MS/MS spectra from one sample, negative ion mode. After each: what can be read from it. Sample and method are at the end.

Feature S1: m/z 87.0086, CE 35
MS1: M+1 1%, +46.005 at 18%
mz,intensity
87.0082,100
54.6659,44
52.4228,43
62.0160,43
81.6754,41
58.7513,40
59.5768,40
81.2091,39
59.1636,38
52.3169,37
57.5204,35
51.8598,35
Composition C3H3O3-; not identified further. Possibly formed in the source. Some main peaks are unassigned, so the spectrum may be mixed. Eluted at 343 s.

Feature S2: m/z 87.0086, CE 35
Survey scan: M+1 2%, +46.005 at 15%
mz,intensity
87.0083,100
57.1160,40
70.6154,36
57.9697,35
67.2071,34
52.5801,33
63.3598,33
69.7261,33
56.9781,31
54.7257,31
Ion formula probably C3H3O3-. Possibly formed in the source. Some main peaks are unassigned, so the spectrum may be mixed. Eluted at 348 s.

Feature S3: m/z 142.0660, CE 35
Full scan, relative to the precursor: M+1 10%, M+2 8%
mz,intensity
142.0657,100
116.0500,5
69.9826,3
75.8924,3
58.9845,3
Composition C10H8N-; not identified further. Possibly formed in the source. Eluted at 337 s.

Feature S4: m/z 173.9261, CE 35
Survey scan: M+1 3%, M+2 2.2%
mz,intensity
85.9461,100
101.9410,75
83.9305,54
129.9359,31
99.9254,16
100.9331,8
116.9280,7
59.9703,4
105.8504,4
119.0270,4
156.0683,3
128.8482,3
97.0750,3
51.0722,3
Likely inorganic or metal-containing ion. Eluted at 341 s.

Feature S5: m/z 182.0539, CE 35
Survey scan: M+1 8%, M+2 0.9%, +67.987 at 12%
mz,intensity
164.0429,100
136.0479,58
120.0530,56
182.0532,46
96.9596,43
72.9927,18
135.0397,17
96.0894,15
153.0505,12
Ion formula probably C9H9O4-. What was isolated is the M+1 isotope of that ion. Eluted at 346 s.

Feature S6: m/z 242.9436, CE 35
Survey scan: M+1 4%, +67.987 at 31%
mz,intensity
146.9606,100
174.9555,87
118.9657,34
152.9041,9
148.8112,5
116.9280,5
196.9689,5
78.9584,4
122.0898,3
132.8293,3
Likely inorganic or metal-containing ion. This scan alone may not settle the call. Eluted at 343 s.

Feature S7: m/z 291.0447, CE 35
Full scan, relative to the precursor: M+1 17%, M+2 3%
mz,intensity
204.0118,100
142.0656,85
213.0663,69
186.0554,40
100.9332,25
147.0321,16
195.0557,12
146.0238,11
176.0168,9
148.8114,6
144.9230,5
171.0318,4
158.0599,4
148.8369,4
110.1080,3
Ion formula probably C13H11N2O4S-. This scan alone may not settle the call. Eluted at 341 s.
Peak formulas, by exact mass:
- 142.0656 C10H8N-
- 147.0321 C8H5NO2-•
- 176.0168 C9H6NOS-
- 186.0554 C11H8NO2-
- 195.0557 C12H7N2O-
- 204.0118 C10H6NO2S-
- 213.0663 C12H9N2O2-

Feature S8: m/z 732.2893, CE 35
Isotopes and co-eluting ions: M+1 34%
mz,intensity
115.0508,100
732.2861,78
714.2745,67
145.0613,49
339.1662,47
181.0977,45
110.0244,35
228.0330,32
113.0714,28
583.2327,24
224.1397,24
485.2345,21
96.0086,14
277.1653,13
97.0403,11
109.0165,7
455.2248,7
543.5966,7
Ion formula probably C29H46N7O13S-. Eluted at 341 s.
Peak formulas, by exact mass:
- 96.0086 C4H2NO2-
- 97.0403 C4H5N2O-
- 110.0244 C5H4NO2-
- 113.0714 C5H9N2O-
- 115.0508 C4H7N2O2-
- 145.0613 C5H9N2O3-
- 181.0977 C9H13N2O2-
- 224.1397 C11H18N3O2-
- 339.1662 C15H23N4O5-
- 714.2745 C29H44N7O12S-
- 732.2861 C29H46N7O13S- (precursor)

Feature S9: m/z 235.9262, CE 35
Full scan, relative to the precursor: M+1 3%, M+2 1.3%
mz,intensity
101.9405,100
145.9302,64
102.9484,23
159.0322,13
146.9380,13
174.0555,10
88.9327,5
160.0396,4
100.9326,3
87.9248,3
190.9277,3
Likely inorganic or metal-containing ion. Eluted at 342 s.

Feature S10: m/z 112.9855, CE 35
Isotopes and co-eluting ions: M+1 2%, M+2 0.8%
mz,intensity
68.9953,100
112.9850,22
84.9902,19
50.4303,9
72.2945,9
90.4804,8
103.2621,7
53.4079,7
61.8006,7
Likely Trifluoroacetic acid, O=C(O)C(F)(F)F (C2HF3O2, [M-H]-). Eluted at 338 s.
Structure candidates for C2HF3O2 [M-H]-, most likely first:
- 81% Trifluoroacetic acid, O=C(O)C(F)(F)F
- 19% none of these
Peak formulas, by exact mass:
- 68.9953 CF3-
- 84.9902 CF3O-
- 112.9850 C2F3O2- (precursor)

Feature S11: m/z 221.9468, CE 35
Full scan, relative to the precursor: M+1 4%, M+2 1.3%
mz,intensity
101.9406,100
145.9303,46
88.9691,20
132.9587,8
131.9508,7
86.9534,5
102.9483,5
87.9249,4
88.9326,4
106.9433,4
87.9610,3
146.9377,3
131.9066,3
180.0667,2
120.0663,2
Likely inorganic or metal-containing ion. Eluted at 335 s.

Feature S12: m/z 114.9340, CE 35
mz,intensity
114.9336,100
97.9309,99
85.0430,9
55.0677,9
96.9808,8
Likely inorganic or metal-containing ion. Eluted at 336 s.

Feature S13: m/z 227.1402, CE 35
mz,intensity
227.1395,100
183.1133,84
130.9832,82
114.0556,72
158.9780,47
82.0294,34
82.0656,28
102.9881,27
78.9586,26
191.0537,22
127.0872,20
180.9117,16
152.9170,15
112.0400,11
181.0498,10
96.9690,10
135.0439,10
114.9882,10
[M-H]- of C11H20N2O3; probably Leucylproline, CC(C)CC(N)C(=O)N1CCCC1C(=O)O or a near isomer. The spectrum may be mixed. Eluted at 342 s.

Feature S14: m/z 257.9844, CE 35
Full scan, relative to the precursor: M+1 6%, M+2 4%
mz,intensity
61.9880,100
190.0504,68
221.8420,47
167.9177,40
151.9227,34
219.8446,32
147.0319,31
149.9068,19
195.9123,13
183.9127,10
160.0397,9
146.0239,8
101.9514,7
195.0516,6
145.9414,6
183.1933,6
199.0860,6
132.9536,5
Likely inorganic or metal-containing ion. This scan alone may not settle the call. Eluted at 341 s.

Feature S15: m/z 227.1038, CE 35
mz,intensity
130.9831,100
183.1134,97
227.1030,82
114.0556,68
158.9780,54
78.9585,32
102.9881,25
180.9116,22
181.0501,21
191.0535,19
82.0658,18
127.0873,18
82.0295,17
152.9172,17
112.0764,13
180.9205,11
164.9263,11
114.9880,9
Likely formula C10H16N2O4 ([M-H]-, ion C10H15N2O4-). The spectrum may be mixed. Eluted at 344 s.

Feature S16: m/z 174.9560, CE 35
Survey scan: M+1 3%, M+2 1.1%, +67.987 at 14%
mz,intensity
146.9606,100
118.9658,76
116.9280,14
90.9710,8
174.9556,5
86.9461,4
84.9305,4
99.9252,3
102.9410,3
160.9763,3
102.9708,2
Reads as calcium adduct ion (CaC3H3O6-). Eluted at 352 s.

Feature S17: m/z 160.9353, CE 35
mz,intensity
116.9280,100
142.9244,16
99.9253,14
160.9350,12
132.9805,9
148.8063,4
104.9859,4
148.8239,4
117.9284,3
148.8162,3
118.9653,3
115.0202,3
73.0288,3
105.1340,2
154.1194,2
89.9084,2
Likely inorganic or metal-containing ion. Eluted at 338 s.

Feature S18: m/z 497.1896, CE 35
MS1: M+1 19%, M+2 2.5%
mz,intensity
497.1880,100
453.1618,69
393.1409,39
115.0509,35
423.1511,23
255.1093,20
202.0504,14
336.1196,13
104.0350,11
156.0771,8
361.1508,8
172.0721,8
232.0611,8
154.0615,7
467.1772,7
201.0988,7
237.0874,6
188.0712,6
Ranked ion formulas (unconfirmed): C21H29N4O10- 0.39. Eluted at 339 s.

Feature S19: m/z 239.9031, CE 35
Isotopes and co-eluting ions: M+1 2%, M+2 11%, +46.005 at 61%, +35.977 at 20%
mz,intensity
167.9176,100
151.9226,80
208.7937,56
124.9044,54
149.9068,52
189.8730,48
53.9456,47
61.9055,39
Likely inorganic or metal-containing ion. Eluted at 337 s.

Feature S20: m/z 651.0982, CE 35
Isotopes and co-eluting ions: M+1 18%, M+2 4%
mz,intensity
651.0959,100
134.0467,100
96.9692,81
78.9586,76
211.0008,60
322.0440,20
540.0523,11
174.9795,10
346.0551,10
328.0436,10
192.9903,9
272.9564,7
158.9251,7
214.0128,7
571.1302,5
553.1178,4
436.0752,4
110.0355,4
Likely formula C19H26N8O14P2 ([M-H]-, ion C19H25N8O14P2-). Eluted at 338 s.
Structure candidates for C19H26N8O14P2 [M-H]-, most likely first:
- 17% Nc1ccn(C2OC(COP(=O)(O)OC3C(CO)OC(n4cnc5c(N)ncnc54)C3O)C(OP(=O)(O)O)C2O)c(=O)n1
- 6% Nc1ccn(C2OC(COP(=O)(O)OC3C(COP(=O)(O)O)OC(n4cnc5c(N)ncnc54)C3O)C(O)C2O)c(=O)n1
- 5% Nc1ccn(C2OC(CO)C(OP(=O)(O)OCC3OC(n4cnc5c(N)ncnc54)C(O)C3OP(=O)(O)O)C2O)c(=O)n1 (in silico)
- 4% Nc1ccn(C2OC(COP(=O)(O)OC3C(CO)OC(n4cnc5c(N)ncnc54)C3OP(=O)(O)O)C(O)C2O)c(=O)n1
- 68% none of these
Peak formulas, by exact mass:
- 78.9586 O3P-
- 96.9692 H2O4P-
- 134.0467 C5H4N5-
- 174.9795 C5H4O5P-
- 553.1178 C19H22N8O10P-
- 571.1302 C19H24N8O11P-
- 651.0959 C19H25N8O14P2- (precursor)

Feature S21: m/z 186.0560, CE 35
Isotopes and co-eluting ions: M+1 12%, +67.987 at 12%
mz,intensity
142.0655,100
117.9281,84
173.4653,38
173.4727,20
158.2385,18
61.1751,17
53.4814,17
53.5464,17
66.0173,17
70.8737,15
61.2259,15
Likely formula C11H9NO2 ([M-H]-, ion C11H8NO2-). Some main peaks are unassigned, so the spectrum may be mixed. Eluted at 342 s.

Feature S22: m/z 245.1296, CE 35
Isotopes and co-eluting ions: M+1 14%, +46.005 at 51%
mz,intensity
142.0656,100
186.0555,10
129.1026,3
Likely Hypaphorine, C[N+](C)(C)C(Cc1c[nH]c2ccccc12)C(=O)O (C14H18N2O2, [M-H]-). Eluted at 337 s.
Structure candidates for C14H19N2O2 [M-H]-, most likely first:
- 73% Hypaphorine, C[N+](C)(C)C(Cc1c[nH]c2ccccc12)C(=O)O
- 22% [1-carboxy-2-(1H-indol-2-yl)ethyl]-trimethylazanium, C[N+](C)(C)C(Cc1cc2ccccc2[nH]1)C(=O)O
- 5% none of these
Peak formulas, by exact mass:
- 142.0656 C10H8N-
- 186.0555 C11H8NO2- (piece *C(Cc1c[nH]c2ccccc12)C(=O)O)

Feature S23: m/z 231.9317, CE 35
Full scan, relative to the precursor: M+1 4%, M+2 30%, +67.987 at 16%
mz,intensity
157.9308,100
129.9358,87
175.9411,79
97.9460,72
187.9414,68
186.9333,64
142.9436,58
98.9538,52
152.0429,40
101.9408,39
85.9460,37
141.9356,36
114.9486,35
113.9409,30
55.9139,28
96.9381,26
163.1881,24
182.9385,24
Likely inorganic or metal-containing ion. Eluted at 349 s.

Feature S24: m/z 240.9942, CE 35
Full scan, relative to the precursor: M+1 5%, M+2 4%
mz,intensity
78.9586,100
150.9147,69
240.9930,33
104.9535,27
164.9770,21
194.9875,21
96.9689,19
Ion formula probably C6H10O6PS-. This scan alone may not settle the call. Eluted at 340 s.
Peak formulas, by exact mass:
- 78.9586 O3P-
- 96.9689 H2O4P-
- 164.9770 C4H6O3PS-
- 194.9875 C5H8O4PS-
- 240.9930 C6H10O6PS- (precursor)

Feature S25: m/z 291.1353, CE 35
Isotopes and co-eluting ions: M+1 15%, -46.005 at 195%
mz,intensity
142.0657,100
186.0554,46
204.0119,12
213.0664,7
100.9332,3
Composition C15H19N2O4-; not identified further. This scan alone may not settle the call. Eluted at 338 s.
Peak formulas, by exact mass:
- 142.0657 C10H8N-
- 186.0554 C11H8NO2-
- 213.0664 C12H9N2O2-

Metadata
Species: Homo sapiens
Instrument: Thermo Fusion Tribrid Orbitrap
Study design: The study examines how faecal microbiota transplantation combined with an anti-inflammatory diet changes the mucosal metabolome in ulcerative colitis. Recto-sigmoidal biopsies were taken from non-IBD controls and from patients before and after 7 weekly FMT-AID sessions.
Treatment: none (non-IBD control)
Clinical group: non-IBD control
Material: colon biopsy
Sample metadata: sample source: Biopsy; factor: Control
Study: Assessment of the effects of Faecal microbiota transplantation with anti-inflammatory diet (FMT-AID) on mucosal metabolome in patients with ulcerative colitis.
